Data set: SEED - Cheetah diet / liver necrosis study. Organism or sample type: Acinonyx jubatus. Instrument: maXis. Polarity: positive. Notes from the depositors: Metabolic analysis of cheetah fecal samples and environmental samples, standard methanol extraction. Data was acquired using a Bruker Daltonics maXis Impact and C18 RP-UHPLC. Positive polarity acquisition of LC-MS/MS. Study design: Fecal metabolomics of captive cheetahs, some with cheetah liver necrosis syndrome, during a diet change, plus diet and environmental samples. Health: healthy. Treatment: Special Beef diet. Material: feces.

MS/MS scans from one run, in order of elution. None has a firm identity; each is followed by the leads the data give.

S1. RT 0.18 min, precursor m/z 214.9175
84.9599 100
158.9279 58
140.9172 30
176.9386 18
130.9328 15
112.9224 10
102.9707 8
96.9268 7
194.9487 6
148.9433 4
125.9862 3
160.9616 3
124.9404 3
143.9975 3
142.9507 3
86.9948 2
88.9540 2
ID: Reads as inorganic or metal-containing ion. (p = 0.80)

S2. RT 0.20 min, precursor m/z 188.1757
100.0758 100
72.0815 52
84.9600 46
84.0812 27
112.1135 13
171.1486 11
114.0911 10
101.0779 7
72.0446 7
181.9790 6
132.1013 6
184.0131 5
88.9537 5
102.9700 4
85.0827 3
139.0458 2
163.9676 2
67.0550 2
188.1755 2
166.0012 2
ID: [M+H]+ of C9H21N3O, probably N1-Acetylspermidine, CC(=O)NCCCNCCCCN. Class: Carboximidic acids and derivatives. (p = 0.83).
Candidates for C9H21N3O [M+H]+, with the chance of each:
  N1-Acetylspermidine, CC(=O)NCCCNCCCCN (0.83)
  none of these (0.17)
Assigned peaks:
  m/z 188.1755 C9H22N3O+ (precursor)
  m/z 171.1486 C9H19N2O+ (loss of NH3)
  m/z 114.0911 C6H12NO+ (loss of C3H10N2)
  m/z 112.1135 C7H14N+ (loss of C2H8N2O)
  m/z 100.0758 C5H10NO+ from *CCCNC(C)=O
  m/z 84.0812 C5H10N+
  m/z 72.0815 C4H10N+ from *CCCCN
  m/z 72.0446 C3H6NO+

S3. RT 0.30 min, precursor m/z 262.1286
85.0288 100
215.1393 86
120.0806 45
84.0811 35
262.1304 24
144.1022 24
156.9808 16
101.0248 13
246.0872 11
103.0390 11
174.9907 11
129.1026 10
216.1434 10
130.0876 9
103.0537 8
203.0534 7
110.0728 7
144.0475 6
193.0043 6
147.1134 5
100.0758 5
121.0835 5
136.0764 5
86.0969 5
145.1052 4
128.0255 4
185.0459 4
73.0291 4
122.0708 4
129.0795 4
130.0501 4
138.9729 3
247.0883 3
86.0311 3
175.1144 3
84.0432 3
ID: Probably CAR 4:1;O2, C11H19NO6, as [M+H]+. (p = 0.71).
Assigned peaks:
  m/z 262.1304 C11H20NO6+ (precursor)
  m/z 185.0459 C8H9O5+ (loss of C3H11NO)
  m/z 144.1022 C7H14NO2+
  m/z 136.0764 C8H10NO+
  m/z 130.0876 C6H12NO2+
  m/z 120.0806 C8H10N+
  m/z 103.0537 C8H7+
  m/z 103.0390 C4H7O3+
  m/z 101.0248 C4H5O3+
  m/z 100.0758 C5H10NO+
  m/z 86.0969 C5H12N+
  m/z 85.0288 C4H5O2+
  m/z 84.0811 C5H10N+
  m/z 73.0291 C3H5O2+

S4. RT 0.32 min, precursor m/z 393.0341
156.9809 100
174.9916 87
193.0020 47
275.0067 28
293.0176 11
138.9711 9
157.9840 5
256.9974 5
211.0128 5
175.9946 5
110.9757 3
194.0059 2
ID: Candidate ion formulas, none certain: C12H14N2O11P+ (100% of fragment height).

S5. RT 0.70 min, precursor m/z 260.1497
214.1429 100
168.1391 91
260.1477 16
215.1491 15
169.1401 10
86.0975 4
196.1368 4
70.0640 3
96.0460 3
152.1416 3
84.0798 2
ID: Likely formula C12H21NO5 ([M+H]+, ion C12H22NO5+). Class: Carboxylic acids and derivatives. (p = 0.85).
Assigned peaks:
  m/z 260.1477 C12H22NO5+ (precursor)
  m/z 214.1429 C11H20NO3+ (loss of CH2O2)
  m/z 168.1391 C10H18NO+ (loss of C2H4O4)
  m/z 86.0975 C5H12N+

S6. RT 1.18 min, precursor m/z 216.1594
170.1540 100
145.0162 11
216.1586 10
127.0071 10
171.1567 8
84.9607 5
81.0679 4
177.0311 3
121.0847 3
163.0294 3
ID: Best ion formula, uncertain: C11H22NO3+. (p = 0.50).
Assigned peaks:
  m/z 216.1586 C11H22NO3+ (precursor)
  m/z 170.1540 C10H20NO+ (loss of CH2O2)

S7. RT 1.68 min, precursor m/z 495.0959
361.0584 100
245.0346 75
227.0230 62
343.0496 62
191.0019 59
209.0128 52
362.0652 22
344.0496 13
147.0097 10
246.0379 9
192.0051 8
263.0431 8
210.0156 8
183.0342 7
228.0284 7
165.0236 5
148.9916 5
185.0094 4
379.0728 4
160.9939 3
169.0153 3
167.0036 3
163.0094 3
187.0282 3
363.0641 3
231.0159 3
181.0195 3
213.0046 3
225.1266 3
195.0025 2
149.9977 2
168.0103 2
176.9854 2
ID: Candidate ion formulas, none certain: C22H23O11S+ (100% of fragment height).

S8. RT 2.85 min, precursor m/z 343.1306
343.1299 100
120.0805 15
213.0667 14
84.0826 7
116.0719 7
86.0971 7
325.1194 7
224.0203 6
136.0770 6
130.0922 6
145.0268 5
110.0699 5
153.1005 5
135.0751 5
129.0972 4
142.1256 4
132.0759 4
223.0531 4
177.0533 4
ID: Mass differences fit H2O to 325.1194. Low-mass fragments fit 116.0719 C5H10NO2+, 86.0971 C5H12N+, 84.0826 C5H10N+. Possible markers: 86.0971 (leucine or isoleucine immonium), 84.0826 (lysine or pipecolate immonium).

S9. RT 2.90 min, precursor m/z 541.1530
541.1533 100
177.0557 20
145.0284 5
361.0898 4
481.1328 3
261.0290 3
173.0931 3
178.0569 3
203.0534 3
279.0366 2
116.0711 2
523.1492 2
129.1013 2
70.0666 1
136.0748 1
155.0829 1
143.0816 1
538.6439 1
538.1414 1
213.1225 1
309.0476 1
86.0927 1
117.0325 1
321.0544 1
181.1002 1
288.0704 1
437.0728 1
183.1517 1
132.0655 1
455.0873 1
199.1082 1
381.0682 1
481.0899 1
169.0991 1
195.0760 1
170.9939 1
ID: Likely formula C22H30O14 ([M+Na]+, ion C22H30NaO14+). (p = 0.90).
Assigned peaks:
  m/z 541.1533 C22H30NaO14+ (precursor)
  m/z 523.1492 C22H28NaO13+ (loss of H2O)
  m/z 481.1328 C20H26NaO12+ (loss of C2H4O2)
  m/z 361.0898 C16H18NaO8+
  m/z 203.0534 C6H12NaO6+
  m/z 177.0557 C10H9O3+
  m/z 173.0931 C10H14NaO+

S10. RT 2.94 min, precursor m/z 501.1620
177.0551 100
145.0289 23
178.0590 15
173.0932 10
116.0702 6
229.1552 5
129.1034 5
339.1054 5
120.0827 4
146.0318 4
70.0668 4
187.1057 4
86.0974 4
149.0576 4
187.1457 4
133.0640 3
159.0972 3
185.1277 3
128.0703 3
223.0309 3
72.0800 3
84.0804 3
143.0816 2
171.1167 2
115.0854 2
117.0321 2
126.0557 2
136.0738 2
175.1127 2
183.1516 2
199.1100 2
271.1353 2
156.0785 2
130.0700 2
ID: Mass differences fit C12H20O10 to 177.0551. Low-mass fragments fit 116.0702 C5H10NO2+.

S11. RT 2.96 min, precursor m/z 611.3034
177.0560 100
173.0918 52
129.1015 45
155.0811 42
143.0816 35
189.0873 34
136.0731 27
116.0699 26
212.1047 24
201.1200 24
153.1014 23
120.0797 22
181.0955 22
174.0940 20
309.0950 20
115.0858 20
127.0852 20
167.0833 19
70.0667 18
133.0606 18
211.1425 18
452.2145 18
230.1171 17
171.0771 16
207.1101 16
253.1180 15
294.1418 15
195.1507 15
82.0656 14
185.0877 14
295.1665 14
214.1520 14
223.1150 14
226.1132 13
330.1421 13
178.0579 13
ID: Best ion formula, uncertain: C27H43N6O10+. This scan alone may not settle the call. (p = 0.67).
Assigned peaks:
  m/z 452.2145 C20H30N5O7+
  m/z 294.1418 C9H20N5O6+
  m/z 226.1132 C5H16N5O5+
  m/z 212.1047 C9H14N3O3+
  m/z 211.1425 C6H19N4O4+
  m/z 207.1101 C6H15N4O4+
  m/z 195.1507 C11H19N2O+
  m/z 177.0560 C10H9O3+
  m/z 173.0918 C7H13N2O3+
  m/z 171.0771 C7H11N2O3+
  m/z 167.0833 C8H11N2O2+
  m/z 143.0816 C6H11N2O2+
  m/z 136.0731 C3H10N3O3+
  m/z 133.0606 C4H9N2O3+
  m/z 120.0797 C8H10N+
  m/z 82.0656 C5H8N+
  m/z 70.0667 C4H8N+

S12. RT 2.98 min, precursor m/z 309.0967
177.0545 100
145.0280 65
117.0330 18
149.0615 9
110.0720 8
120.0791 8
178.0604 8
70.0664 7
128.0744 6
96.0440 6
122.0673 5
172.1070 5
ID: Likely formula C15H16O7 ([M+H]+, ion C15H17O7+). (p = 0.88).
Assigned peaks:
  m/z 177.0545 C10H9O3+
  m/z 149.0615 C9H9O2+
  m/z 145.0280 C9H5O2+
  m/z 117.0330 C8H5O+

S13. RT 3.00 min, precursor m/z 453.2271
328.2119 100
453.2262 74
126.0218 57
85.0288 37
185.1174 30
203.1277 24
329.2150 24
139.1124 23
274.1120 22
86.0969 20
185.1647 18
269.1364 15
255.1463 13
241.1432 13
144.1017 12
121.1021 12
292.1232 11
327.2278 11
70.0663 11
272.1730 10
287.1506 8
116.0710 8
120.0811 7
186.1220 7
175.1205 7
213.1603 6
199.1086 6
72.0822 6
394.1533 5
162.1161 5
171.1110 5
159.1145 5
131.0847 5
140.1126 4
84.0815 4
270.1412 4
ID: Likely formula C19H36N2O8S ([M+H]+, ion C19H37N2O8S+). (p = 0.86).
Candidates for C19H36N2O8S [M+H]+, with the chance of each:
  C[N+](C)(C)CC(CC(=O)[O-])OC(=O)CCCCCCCCC(=O)NCCS(=O)(=O)O (in silico) (0.21)
  none of these (0.79)
Assigned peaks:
  m/z 453.2262 C19H37N2O8S+ (precursor)
  m/z 394.1533 C16H28NO8S+ (loss of C3H9N)
  m/z 328.2119 C17H30NO5+
  m/z 327.2278 C17H31N2O4+
  m/z 292.1232 C12H22NO5S+
  m/z 274.1120 C12H20NO4S+
  m/z 269.1364 C9H21N2O7+
  m/z 255.1463 C10H23O7+
  m/z 241.1432 C13H21O4+
  m/z 213.1603 C11H21N2O2+
  m/z 203.1277 C10H19O4+
  m/z 199.1086 C9H15N2O3+
  m/z 185.1647 C10H21N2O+
  m/z 185.1174 C10H17O3+
  m/z 159.1145 C7H15N2O2+
  m/z 144.1017 C7H14NO2+
  m/z 139.1124 C9H15O+
  m/z 131.0847 C10H11+
  m/z 126.0218 C2H8NO3S+
  m/z 121.1021 C9H13+
  m/z 120.0811 C8H10N+
  m/z 116.0710 C5H10NO2+
  m/z 86.0969 C5H12N+
  m/z 85.0288 C4H5O2+
  m/z 84.0815 C5H10N+
  m/z 72.0822 C4H10N+
  m/z 70.0663 C4H8N+

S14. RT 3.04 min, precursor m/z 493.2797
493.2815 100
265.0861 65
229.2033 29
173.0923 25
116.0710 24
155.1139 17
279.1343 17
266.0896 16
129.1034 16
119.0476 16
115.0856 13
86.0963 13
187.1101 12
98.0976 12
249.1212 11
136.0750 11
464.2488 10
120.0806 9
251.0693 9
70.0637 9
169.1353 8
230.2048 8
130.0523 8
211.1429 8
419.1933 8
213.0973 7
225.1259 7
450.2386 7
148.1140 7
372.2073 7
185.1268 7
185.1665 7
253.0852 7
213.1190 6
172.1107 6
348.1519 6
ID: Best ion formula, uncertain: C28H37N4O4+. This scan alone may not settle the call. (p = 0.54).
Candidates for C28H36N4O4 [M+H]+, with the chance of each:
  O=C1C2c3cc(ccc3OC2c2ccc(O)cc2)C2CC(O)=NCCCN1CCCCNCCCN2 (0.12)
  O=C1CC2NCCCNCCCCN(CCCN1)C(=O)C=Cc1ccc(O)c(c1)Oc1ccc2cc1 (0.07)
  O=C1CC2NCCCNCCCCN(CCCN1)C(=O)C1c3c(cccc32)OC1c1ccc(O)cc1 (0.07)
  none of these (0.74)
Assigned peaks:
  m/z 493.2815 C28H37N4O4+ (precursor)
  m/z 450.2386 C26H32N3O4+ (loss of C2H5N)
  m/z 372.2073 C24H26N3O+
  m/z 279.1343 C14H19N2O4+
  m/z 265.0861 C17H13O3+
  m/z 253.0852 C16H13O3+
  m/z 251.0693 C16H11O3+
  m/z 229.2033 C11H25N4O+
  m/z 225.1259 C11H17N2O3+
  m/z 213.0973 C8H13N4O3+
  m/z 187.1101 C8H15N2O3+
  m/z 185.1665 C10H21N2O+
  m/z 173.0923 C7H13N2O3+
  m/z 169.1353 C9H17N2O+
  m/z 148.1140 C10H14N+
  m/z 129.1034 C6H13N2O+
  m/z 120.0806 C8H10N+
  m/z 116.0710 C5H10NO2+
  m/z 115.0856 C5H11N2O+
  m/z 98.0976 C6H12N+
  m/z 86.0963 C5H12N+

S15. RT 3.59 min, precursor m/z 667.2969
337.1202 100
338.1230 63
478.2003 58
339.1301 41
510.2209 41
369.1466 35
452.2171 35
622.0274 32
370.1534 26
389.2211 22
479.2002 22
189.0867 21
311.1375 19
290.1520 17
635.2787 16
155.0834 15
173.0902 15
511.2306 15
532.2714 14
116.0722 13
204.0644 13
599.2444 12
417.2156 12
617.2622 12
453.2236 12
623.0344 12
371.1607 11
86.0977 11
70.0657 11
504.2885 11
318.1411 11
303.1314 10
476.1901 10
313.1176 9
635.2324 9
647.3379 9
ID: Likely formula C34H42N4O10 ([M+H]+, ion C34H43N4O10+). Class: Tetrapyrroles and derivatives. (p = 0.89).
Candidates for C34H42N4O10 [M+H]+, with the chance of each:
  COC(=O)C1C(=O)c2c([nH]c(CC3NC(=O)C(C)=C3CCO)c2C)C1c1[nH]c(CC2NC(=O)C(C(O)CO)=C2C)c(C)c1CCC(=O)O (in silico) (0.16)
  none of these (0.84)
Assigned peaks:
  m/z 635.2787 C33H39N4O9+ (loss of CH4O)
  m/z 617.2622 C33H37N4O8+ (loss of CH6O2)
  m/z 510.2209 C27H32N3O7+
  m/z 504.2885 C30H38N3O4+
  m/z 479.2002 C23H31N2O9+
  m/z 318.1411 C10H24NO10+
  m/z 290.1520 C15H20N3O3+
  m/z 189.0867 C7H13N2O4+
  m/z 155.0834 C7H11N2O2+
  m/z 116.0722 C5H10NO2+
  m/z 86.0977 C5H12N+
  m/z 70.0657 C4H8N+

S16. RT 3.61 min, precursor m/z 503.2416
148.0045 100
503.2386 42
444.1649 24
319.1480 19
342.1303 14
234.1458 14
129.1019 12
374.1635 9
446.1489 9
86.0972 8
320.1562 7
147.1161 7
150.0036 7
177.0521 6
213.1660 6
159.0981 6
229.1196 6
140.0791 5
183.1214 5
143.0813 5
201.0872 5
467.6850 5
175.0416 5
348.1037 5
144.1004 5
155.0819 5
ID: Likely formula C21H40N2O8S ([M+Na]+, ion C21H40N2NaO8S+). (p = 0.90).
Candidates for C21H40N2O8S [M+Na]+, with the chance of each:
  C[N+](C)(C)CC(CC(=O)[O-])OC(=O)CCCCCCCCCCC(=O)NCCS(=O)(=O)O (in silico) (0.22)
  none of these (0.78)
Assigned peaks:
  m/z 503.2386 C21H40N2NaO8S+ (precursor)
  m/z 444.1649 C18H31NNaO8S+ (loss of C3H9N)
  m/z 320.1562 C14H26NO5S+
  m/z 234.1458 C12H21NNaO2+
  m/z 183.1214 C11H19S+
  m/z 155.0819 C7H11N2O2+
  m/z 150.0036 C3H4NO6+
  m/z 129.1019 C6H13N2O+
  m/z 86.0972 C5H12N+
